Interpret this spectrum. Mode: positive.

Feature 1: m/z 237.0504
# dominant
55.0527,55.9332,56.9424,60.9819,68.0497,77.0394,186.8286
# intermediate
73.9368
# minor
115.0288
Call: By mass alone: 68.0497 C4H6N+, 55.0527 C4H7+. No confident formula. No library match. RT 0.5 min.

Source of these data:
Species: Antarctic bacteria
Mass spectrometer: Agilent QTOF
Run details: medium: CGA
Study: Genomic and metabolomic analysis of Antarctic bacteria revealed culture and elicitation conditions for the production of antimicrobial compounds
